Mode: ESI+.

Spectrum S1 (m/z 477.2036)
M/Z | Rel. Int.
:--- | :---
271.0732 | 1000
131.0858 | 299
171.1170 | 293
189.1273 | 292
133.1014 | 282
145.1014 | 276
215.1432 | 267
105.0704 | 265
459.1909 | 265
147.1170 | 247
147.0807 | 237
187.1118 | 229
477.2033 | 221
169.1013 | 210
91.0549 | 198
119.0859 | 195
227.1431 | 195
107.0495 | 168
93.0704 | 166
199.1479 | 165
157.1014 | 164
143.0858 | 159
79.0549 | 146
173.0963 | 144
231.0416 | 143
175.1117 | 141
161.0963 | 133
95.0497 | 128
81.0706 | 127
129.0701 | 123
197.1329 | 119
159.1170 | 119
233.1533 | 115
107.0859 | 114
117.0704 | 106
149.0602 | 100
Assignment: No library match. Ranked ion formulas (unconfirmed): C25H34O7P+, score 0.83. The first would be C25H33O7P as [M+H]+. Assuming C25H34O7P+: fragments: 271.0732 C12H16O5P+, 231.0416 C9H12O5P+, 227.1431 C16H19O+, 215.1432 C15H19O+, 199.1479 C15H19+, 197.1329 C15H17+, 189.1273 C13H17O+, 187.1118 C13H15O+, 175.1117 C12H15O+, 171.1170 C13H15+, 169.1013 C13H13+, 161.0963 C11H13O+, 159.1170 C12H15+, 149.0602 C9H9O2+, 147.1170 C11H15+, 147.0807 C10H11O+, 143.0858 C11H11+, 131.0858 C10H11+, 129.0701 C10H9+, 119.0859 C9H11+, 117.0704 C9H9+, 107.0859 C8H11+, 107.0495 C7H7O+, 105.0704 C8H9+, 95.0497 C6H7O+, 93.0704 C7H9+, 91.0549 C7H7+, 81.0706 C6H9+, 79.0549 C6H7+. RT 8.9 min.

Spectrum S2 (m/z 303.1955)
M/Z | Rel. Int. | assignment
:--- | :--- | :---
303.1958 | 1000 | C19H27O3+ (precursor)
285.1489 | 991 | 
285.1851 | 718 | C19H25O2+ (H2O lost)
257.1537 | 679 | C17H21O2+ (C2H6O lost)
243.1380 | 581 | C16H19O2+ (C3H8O lost)
133.1014 | 564 | 
157.1012 | 443 | 
171.1168 | 433 | C13H15+
109.0652 | 417 | C7H9O+
145.1015 | 417 | 
197.1331 | 404 | C15H17+
97.0654 | 399 | C6H9O+
119.0861 | 374 | C9H11+
225.1280 | 364 | C16H17O+ (C3H10O2 lost)
183.1168 | 350 | C14H15+
173.0966 | 349 | 
95.0861 | 346 | C7H11+
175.1118 | 346 | C12H15O+
105.0704 | 344 | C8H9+
159.1170 | 338 | C12H15+
215.1070 | 337 | C14H15O2+ (C5H12O lost)
229.1222 | 320 | C15H17O2+ (C4H10O lost)
107.0859 | 312 | C8H11+
201.1271 | 310 | C14H17O+
189.1276 | 297 | C13H17O+
161.0963 | 295 | C11H13O+
93.0706 | 292 | C7H9+
131.0857 | 291 | C10H11+
123.0806 | 283 | C8H11O+
173.1329 | 283 | C13H17+
159.0807 | 277 | C11H11O+
143.0856 | 275 | C11H11+
177.0911 | 272 | C11H13O2+
257.1892 | 268 | 
169.1008 | 267 | C13H13+
239.1434 | 266 | C17H19O+ (C2H8O2 lost)
Assignment: The ion is C19H27O3+. RT 8.9 min.

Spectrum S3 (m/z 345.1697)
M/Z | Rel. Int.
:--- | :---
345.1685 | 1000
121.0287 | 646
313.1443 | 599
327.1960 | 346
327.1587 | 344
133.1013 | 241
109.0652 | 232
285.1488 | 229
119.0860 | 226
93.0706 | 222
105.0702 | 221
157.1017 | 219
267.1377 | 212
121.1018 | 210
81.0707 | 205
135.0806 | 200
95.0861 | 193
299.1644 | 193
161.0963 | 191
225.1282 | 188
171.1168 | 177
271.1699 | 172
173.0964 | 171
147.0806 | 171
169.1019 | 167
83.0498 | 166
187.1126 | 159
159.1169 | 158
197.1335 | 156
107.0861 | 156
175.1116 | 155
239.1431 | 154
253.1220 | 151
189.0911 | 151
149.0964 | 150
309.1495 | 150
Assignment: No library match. Formula: undetermined. Losses from the precursor: CH4O to 313.1443, CH2O2 to 299.1644, C2H4O2 to 285.1488, C2H2O3 to 271.1699. Fragments with one fitting formula: 171.1168 C13H15+, 169.1019 C13H13+, 159.1169 C12H15+, 149.0964 C10H13O+, 135.0806 C9H11O+, 121.1018 C9H13+, 119.0860 C9H11+, 109.0652 C7H9O+, 107.0861 C8H11+, 105.0702 C8H9+, 95.0861 C7H11+, 93.0706 C7H9+, 83.0498 C5H7O+, 81.0707 C6H9+. RT 9.0 min.

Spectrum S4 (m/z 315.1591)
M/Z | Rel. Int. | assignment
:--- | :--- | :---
315.1590 | 1000 | C19H23O4+ (precursor)
297.1853 | 527 | 
297.1490 | 356 | C19H21O3+ (H2O lost)
269.1540 | 356 | C18H21O2+ (CH2O2 lost)
157.1014 | 352 | 
255.1380 | 324 | C17H19O2+ (C2H4O2 lost)
95.0860 | 286 | C7H11+
187.1120 | 276 | C13H15O+
159.1168 | 258 | C12H15+
173.0960 | 251 | 
171.1165 | 231 | C13H15+
109.1016 | 231 | C8H13+
121.1016 | 230 | C9H13+
119.0859 | 227 | C9H11+
269.1889 | 223 | 
131.0858 | 223 | C10H11+
145.1013 | 221 | 
107.0861 | 217 | C8H11+
209.1328 | 209 | C16H17+
133.1016 | 205 | 
105.0703 | 205 | C8H9+
147.0807 | 202 | C10H11O+
161.0963 | 200 | C11H13O+
213.1272 | 199 | C15H17O+
241.0967 | 194 | 
199.1122 | 192 | C14H15O+
175.1122 | 188 | C12H15O+
169.1009 | 184 | C13H13+
123.0807 | 181 | C8H11O+
93.0705 | 180 | C7H9+
81.0705 | 179 | C6H9+
109.0651 | 178 | C7H9O+
185.1327 | 173 | C14H17+
135.0807 | 171 | C9H11O+
183.1172 | 160 | C14H15+
213.0914 | 159 | C14H13O2+
Assignment: The ion is C19H23O4+. RT 9.0 min.

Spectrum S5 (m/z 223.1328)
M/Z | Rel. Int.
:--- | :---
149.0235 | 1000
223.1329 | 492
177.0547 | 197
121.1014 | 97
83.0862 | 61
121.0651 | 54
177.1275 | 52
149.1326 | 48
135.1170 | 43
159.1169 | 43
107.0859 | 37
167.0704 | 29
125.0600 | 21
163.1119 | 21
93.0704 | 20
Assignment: C13H19O3+; most likely C13H18O3 as [M+H]+. No structure assigned. Much of the strong signal is not assigned to this ion. RT 9.0 min.

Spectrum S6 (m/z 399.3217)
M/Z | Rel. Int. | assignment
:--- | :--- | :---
399.3218 | 1000 | C22H43N2O4+ (precursor)
381.3118 | 708 | C22H41N2O3+ (H2O lost)
321.2900 | 415 | C20H37N2O+ (C2H6O3 lost)
182.1542 | 366 | C11H20NO+
339.3004 | 323 | C20H39N2O2+ (C2H4O2 lost)
112.0220 | 240 | 
95.0862 | 172 | C7H11+
225.1282 | 172 | 
381.1649 | 170 | 
81.0706 | 167 | C6H9+
107.0860 | 159 | C8H11+
133.1013 | 143 | 
137.0965 | 130 | C9H13O+
95.0497 | 127 | C6H7O+
109.0650 | 121 | C7H9O+
105.0702 | 117 | C8H9+
93.0704 | 111 | C7H9+
119.0860 | 109 | C9H11+
123.0806 | 107 | C8H11O+
147.0806 | 105 | C10H11O+
161.0961 | 104 | C11H13O+
173.0962 | 103 | 
109.1014 | 103 | C8H13+
197.0964 | 102 | C14H13O+
83.0497 | 102 | C5H7O+
145.1013 | 102 | 
121.1012 | 97 | C9H13+
121.0651 | 95 | C8H9O+
79.0550 | 95 | C6H7+
187.1120 | 94 | C13H15O+
381.2069 | 93 | 
157.1012 | 91 | 
135.1169 | 91 | C10H15+
135.0806 | 89 | C9H11O+
153.1276 | 88 | C10H17O+
183.1172 | 85 | C14H15+
Assignment: Tentative composition C22H43N2O4+. The call may need more than this one scan. RT 9.0 min.

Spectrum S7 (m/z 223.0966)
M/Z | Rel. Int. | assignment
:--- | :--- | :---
149.0234 | 1000 | C8H5O3+ (C4H10O lost)
177.0547 | 197 | C10H9O3+ (C2H6O lost)
121.1015 | 105 | C9H13+
83.0862 | 69 | C6H11+
177.1274 | 64 | 
135.1170 | 61 | C10H15+ (C2O4 lost)
121.0651 | 59 | C8H9O+
149.1326 | 56 | 
159.1169 | 48 | 
107.0859 | 41 | C8H11+
167.0706 | 35 | 
163.1117 | 33 | 
93.0705 | 28 | 
125.0599 | 25 | 
119.0857 | 22 | 
135.0806 | 21 | 
149.0586 | 21 | 
Assignment: [M+H]+ of C12H14O4; a weak lead is Diethyl phthalate, CCOC(=O)c1ccccc1C(=O)OCC or something close to it. RT 9.1 min.
Chance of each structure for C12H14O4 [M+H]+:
Diethyl phthalate, CCOC(=O)c1ccccc1C(=O)OCC, p=0.47
other, p=0.53

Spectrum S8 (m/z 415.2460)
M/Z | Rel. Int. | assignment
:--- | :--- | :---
244.1909 | 1000 | 
127.1120 | 499 | C8H15O+
243.0998 | 436 | C8H20O6P+
143.0107 | 404 | C2H8O5P+
199.0730 | 353 | C6H16O5P+
107.0859 | 217 | C8H11+
145.1015 | 217 | 
119.0859 | 212 | C9H11+
161.0965 | 207 | C11H13O+
98.9848 | 205 | H4O4P+
297.1483 | 202 | 
95.0861 | 197 | C7H11+
397.1952 | 190 | 
93.0705 | 185 | C7H9+
105.0703 | 182 | C8H9+
81.0706 | 181 | C6H9+
171.1172 | 167 | C13H15+
133.1014 | 159 | 
130.0865 | 159 | 
397.2459 | 153 | 
95.0499 | 151 | C6H7O+
147.1172 | 151 | C11H15+
131.0857 | 149 | C10H11+
83.0863 | 146 | C6H11+
199.1113 | 140 | 
109.1017 | 138 | C8H13+
101.0965 | 137 | C6H13O+
121.0653 | 137 | C8H9O+
123.0808 | 136 | C8H11O+
299.1630 | 134 | C12H28O6P+
173.0966 | 132 | 
121.1015 | 132 | C9H13+
149.0964 | 129 | C10H13O+
157.1015 | 126 | 
191.1070 | 121 | C12H15O2+
109.0652 | 116 | C7H9O+
Assignment: Tentative composition C18H40O8P+. RT 9.1 min.

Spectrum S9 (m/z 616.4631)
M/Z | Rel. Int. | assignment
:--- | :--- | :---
117.0914 | 1000 | C6H13O2+
175.1332 | 442 | C9H19O3+
115.0757 | 176 | C6H11O2+
233.1753 | 153 | C12H25O4+
95.0497 | 83 | C6H7O+
95.0861 | 77 | C7H11+
97.0655 | 66 | C6H9O+
107.0863 | 57 | C8H11+
135.0807 | 55 | C9H11O+
109.0655 | 52 | C7H9O+
111.0443 | 51 | C6H7O2+
93.0705 | 51 | C7H9+
173.0972 | 50 | 
119.0861 | 48 | C9H11+
99.0811 | 48 | C6H11O+
133.1011 | 47 | 
79.0550 | 45 | C6H7+
109.1013 | 45 | C8H13+
81.0705 | 44 | C6H9+
137.0967 | 43 | C9H13O+
99.0442 | 42 | C5H7O2+
157.1016 | 42 | 
159.0800 | 42 | C11H11O+
121.1019 | 42 | C9H13+
203.1069 | 41 | C13H15O2+
147.0807 | 40 | C10H11O+
239.1066 | 40 | C16H15O2+
153.0911 | 39 | 
105.0703 | 39 | 
91.0547 | 39 | 
171.1175 | 38 | 
145.1017 | 38 | 
161.0965 | 38 | 
123.0809 | 36 | 
85.0655 | 36 | 
131.0861 | 35 | 
Assignment: [M+NH4]+ of C30H62O11; probably PPG (10), CC(O)COC(C)COC(C)COC(C)COC(C)COC(C)COC(C)COC(C)COC(C)COC(C)CO or a near isomer. Class: Organooxygen compounds. RT 9.1 min.
Chance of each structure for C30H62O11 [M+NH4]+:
PPG (10), CC(O)COC(C)COC(C)COC(C)COC(C)COC(C)COC(C)COC(C)COC(C)COC(C)CO, p=0.21
other, p=0.79

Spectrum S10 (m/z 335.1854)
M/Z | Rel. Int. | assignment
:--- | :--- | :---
335.1847 | 1000 | C19H27O5+ (precursor)
318.1779 | 907 | 
317.1756 | 702 | C19H25O4+ (H2O lost)
119.0858 | 567 | C9H11+
257.1544 | 558 | C17H21O2+ (C2H6O3 lost)
271.1700 | 535 | C18H23O2+ (CH2O2 + H2O lost)
109.1017 | 526 | C8H13+
105.0703 | 495 | C8H9+
317.2119 | 488 | 
121.1013 | 484 | C9H13+
243.1378 | 474 | C16H19O2+ (C3H8O3 lost)
133.1013 | 470 | 
157.1015 | 451 | 
81.0706 | 441 | C6H9+
173.0959 | 440 | 
159.1169 | 436 | C12H15+
95.0861 | 432 | C7H11+
275.1652 | 427 | C17H23O3+ (C2H4O2 lost)
187.1117 | 424 | C13H15O+
145.1012 | 414 | 
201.1279 | 414 | C14H17O+
229.1589 | 412 | C16H21O+
171.1171 | 403 | C13H15+
107.0859 | 398 | C8H11+
285.1492 | 391 | C18H21O3+ (CH6O2 lost)
135.0807 | 390 | C9H11O+
197.1333 | 376 | C15H17+
215.1430 | 372 | C15H19O+
93.0705 | 371 | C7H9+
123.0808 | 370 | C8H11O+
239.1428 | 360 | C17H19O+ (C2H8O4 lost)
161.0963 | 355 | C11H13O+
121.0650 | 354 | C8H9O+
211.1480 | 353 | C16H19+
303.1601 | 345 | C18H23O4+ (CH4O lost)
215.1069 | 343 | C14H15O2+
Assignment: The ion is C19H27O5+. RT 9.1 min.

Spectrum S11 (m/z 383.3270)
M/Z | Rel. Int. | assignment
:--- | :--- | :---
116.0710 | 1000 | C5H10NO2+
212.1647 | 946 | C12H22NO2+
383.3271 | 482 | C22H43N2O3+ (precursor)
214.1804 | 419 | C12H24NO2+
323.3060 | 85 | C20H39N2O+ (C2H4O2 lost)
152.1437 | 83 | C10H18N+
81.0707 | 62 | C6H9+
107.0860 | 56 | C8H11+
119.0857 | 53 | C9H11+
133.1014 | 50 | 
244.1774 | 46 | 
161.0957 | 44 | C11H13O+
95.0859 | 44 | C7H11+
105.0704 | 43 | C8H9+
173.0966 | 42 | 
145.1016 | 42 | 
109.0649 | 42 | C7H9O+
109.1018 | 40 | C8H13+
334.1713 | 40 | 
121.1015 | 38 | 
93.0704 | 38 | 
149.0962 | 37 | 
157.1015 | 36 | 
171.1168 | 36 | 
123.0808 | 36 | 
203.1068 | 35 | 
95.0497 | 35 | 
173.1327 | 34 | 
348.1896 | 34 | 
365.2121 | 33 | 
365.1750 | 32 | 
169.1011 | 31 | 
131.0855 | 30 | 
135.0806 | 29 | 
175.1125 | 29 | 
91.0548 | 28 | 
Assignment: C22H43N2O3+; most likely C22H42N2O3 as [M+H]+. No structure assigned. RT 9.1 min.

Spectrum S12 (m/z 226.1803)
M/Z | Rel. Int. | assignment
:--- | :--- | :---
91.0548 | 1000 | C7H7+
226.1801 | 669 | C13H24NO2+ (precursor)
180.1754 | 364 | C12H22N+ (CH2O2 lost)
190.1316 | 318 | 
81.0704 | 227 | C6H9+
175.1076 | 175 | 
121.1014 | 164 | C9H13+
163.1482 | 154 | C12H19+ (CH5NO2 lost)
95.0862 | 146 | C7H11+
148.1207 | 138 | 
107.0862 | 128 | C8H11+
93.0707 | 121 | C7H9+
134.1045 | 115 | 
97.1017 | 115 | C7H13+
181.1010 | 109 | 
97.0654 | 106 | C6H9O+
150.0996 | 100 | 
148.0755 | 91 | 
162.0076 | 82 | 
109.1014 | 77 | C8H13+
84.9606 | 76 | 
191.1000 | 68 | 
208.0973 | 66 | 
79.0549 | 60 | C6H7+
210.1684 | 57 | 
83.0862 | 56 | C6H11+
99.0451 | 55 | C5H7O2+
116.9724 | 55 | 
117.9799 | 52 | 
Assignment: C13H24NO2+; most likely C13H23NO2 as [M+H]+. No structure assigned. RT 9.2 min.

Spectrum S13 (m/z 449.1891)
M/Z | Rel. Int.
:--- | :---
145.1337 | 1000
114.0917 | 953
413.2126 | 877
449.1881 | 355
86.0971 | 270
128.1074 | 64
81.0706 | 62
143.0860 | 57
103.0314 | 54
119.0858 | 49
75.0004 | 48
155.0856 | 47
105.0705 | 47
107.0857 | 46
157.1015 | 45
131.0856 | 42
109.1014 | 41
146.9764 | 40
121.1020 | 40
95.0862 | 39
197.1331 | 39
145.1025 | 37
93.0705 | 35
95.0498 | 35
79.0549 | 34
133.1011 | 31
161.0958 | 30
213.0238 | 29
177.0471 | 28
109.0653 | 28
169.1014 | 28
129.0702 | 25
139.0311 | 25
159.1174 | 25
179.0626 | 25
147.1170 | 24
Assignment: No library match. Formula: undetermined. Losses from the precursor: HCl to 413.2126. Fragments with one fitting formula: 145.1337 C7H17N2O+, 143.0860 C11H11+, 128.1074 C7H14NO+, 114.0917 C6H12NO+, 86.0971 C5H12N+, 81.0706 C6H9+. Often a marker: 86.0971 (leucine or isoleucine immonium); isomers are possible. RT 9.2 min.

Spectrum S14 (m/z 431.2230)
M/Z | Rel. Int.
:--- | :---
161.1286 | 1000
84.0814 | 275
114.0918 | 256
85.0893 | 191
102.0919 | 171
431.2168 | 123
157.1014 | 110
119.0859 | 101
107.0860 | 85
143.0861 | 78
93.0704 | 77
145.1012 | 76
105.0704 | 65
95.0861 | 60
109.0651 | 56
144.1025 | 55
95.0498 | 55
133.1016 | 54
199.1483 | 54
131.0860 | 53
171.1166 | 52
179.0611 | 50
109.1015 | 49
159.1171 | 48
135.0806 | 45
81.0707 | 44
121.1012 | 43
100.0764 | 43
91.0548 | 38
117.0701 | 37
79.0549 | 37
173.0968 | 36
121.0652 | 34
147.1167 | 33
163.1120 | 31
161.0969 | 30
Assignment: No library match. Formula: undetermined. Fragments with one fitting formula: 161.1286 C7H17N2O2+, 144.1025 C7H14NO2+, 143.0861 C11H11+, 131.0860 C10H11+, 119.0859 C9H11+, 114.0918 C6H12NO+, 109.0651 C7H9O+, 107.0860 C8H11+, 105.0704 C8H9+, 102.0919 C5H12NO+, 95.0861 C7H11+, 95.0498 C6H7O+, 93.0704 C7H9+, 84.0814 C5H10N+. Often a marker: 84.0814 (lysine or pipecolate immonium); isomers are possible. RT 9.3 min.

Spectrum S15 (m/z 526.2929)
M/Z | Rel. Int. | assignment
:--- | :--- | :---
508.2830 | 1000 | C27H43NO6P+ (H2O lost)
98.0970 | 697 | C6H12N+
410.3060 | 320 | 
526.2974 | 226 | C27H45NO7P+ (precursor)
428.3165 | 163 | C27H42NO3+ (H3PO4 lost)
93.0704 | 141 | C7H9+
490.2731 | 118 | C27H41NO5P+ (2 H2O lost)
299.2006 | 115 | C20H27O2+
150.1279 | 115 | C10H16N+
255.1750 | 88 | C18H23O+
392.2964 | 85 | 
112.1124 | 82 | C7H14N+
210.1489 | 80 | C12H20NO2+
137.0597 | 79 | C8H9O2+
308.1257 | 77 | C12H23NO6P+
107.0860 | 70 | C8H11+
145.1015 | 65 | 
135.0806 | 61 | C9H11O+
121.1014 | 56 | C9H13+
95.0859 | 53 | C7H11+
148.1125 | 53 | C10H14N+
95.0498 | 50 | C6H7O+
121.0650 | 48 | C8H9O+
81.0704 | 48 | C6H9+
388.1890 | 43 | C18H31NO6P+
109.0654 | 42 | C7H9O+
133.1015 | 42 | 
157.1016 | 41 | 
79.0551 | 40 | C6H7+
163.1126 | 39 | 
109.1019 | 38 | 
135.1170 | 38 | 
161.0965 | 36 | 
105.0705 | 36 | 
192.1388 | 35 | 
119.0863 | 35 | 
Assignment: C27H45NO7P+; most likely C27H44NO7P as [M+H]+. No structure assigned. RT 9.3 min.

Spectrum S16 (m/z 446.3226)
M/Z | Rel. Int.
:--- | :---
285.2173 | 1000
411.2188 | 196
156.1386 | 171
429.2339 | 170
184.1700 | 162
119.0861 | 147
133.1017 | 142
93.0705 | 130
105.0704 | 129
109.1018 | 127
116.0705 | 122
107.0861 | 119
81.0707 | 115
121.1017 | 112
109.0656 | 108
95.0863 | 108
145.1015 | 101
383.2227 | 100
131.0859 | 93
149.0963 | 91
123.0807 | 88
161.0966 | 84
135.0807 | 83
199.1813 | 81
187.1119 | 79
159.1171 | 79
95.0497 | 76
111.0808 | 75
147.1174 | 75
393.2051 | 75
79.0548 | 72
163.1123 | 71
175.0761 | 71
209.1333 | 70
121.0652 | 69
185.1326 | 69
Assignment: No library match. Ranked ion formulas (unconfirmed): C22H44N3O6+, score 0.10. Fragments with one fitting formula: 163.1123 C11H15O+, 159.1171 C12H15+, 156.1386 C9H18NO+, 149.0963 C10H13O+, 147.1174 C11H15+, 135.0807 C9H11O+, 131.0859 C10H11+, 123.0807 C8H11O+, 121.1017 C9H13+, 121.0652 C8H9O+, 119.0861 C9H11+, 116.0705 C5H10NO2+, 111.0808 C7H11O+, 109.1018 C8H13+, 109.0656 C7H9O+, 107.0861 C8H11+, 105.0704 C8H9+, 95.0863 C7H11+, 95.0497 C6H7O+, 93.0705 C7H9+, 81.0707 C6H9+, 79.0548 C6H7+. RT 9.3 min.

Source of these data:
Source given for the study: environmental samples
Acquired on: Q Exactive
Preparation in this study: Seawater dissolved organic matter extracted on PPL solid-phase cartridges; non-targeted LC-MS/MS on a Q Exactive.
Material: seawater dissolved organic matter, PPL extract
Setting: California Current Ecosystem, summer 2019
Extract: PPL solid-phase extraction
Study: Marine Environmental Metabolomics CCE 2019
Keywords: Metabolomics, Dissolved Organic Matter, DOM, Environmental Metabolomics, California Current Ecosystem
